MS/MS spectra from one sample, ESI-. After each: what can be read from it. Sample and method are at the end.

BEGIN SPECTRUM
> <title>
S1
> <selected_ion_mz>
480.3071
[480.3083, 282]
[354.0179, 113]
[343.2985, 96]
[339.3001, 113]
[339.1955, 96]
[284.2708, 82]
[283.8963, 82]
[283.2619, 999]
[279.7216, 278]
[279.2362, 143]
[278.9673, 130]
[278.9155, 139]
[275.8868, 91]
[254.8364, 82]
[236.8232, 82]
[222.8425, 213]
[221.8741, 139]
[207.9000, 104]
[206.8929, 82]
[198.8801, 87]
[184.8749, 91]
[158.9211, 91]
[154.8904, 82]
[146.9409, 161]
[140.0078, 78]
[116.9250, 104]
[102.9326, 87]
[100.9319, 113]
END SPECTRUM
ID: Best ion formula, uncertain: C23H47NO7P-. Retention 566 s. Collision energy 15.

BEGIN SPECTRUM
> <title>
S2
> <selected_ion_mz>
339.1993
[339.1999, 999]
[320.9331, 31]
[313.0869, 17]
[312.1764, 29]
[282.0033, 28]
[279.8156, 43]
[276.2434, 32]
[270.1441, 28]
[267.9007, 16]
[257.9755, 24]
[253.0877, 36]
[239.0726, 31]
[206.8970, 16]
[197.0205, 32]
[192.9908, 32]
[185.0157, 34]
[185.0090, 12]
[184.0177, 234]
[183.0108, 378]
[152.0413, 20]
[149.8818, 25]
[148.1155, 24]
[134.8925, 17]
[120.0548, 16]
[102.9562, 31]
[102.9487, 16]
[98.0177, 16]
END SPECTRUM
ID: Best ion formula, uncertain: C19H31O3S-. Estimated probability 0.58. Retention 684 s. Collision energy 15.

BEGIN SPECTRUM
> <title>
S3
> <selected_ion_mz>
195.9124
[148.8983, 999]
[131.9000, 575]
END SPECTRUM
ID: Best ion formula, uncertain: C5HCl3NO-. A better scan would help confirm this. Some main peaks are unassigned, so the spectrum may be mixed. Retention 900 s. Collision energy 15.

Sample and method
Instrument: Waters SYNAPT G2-S
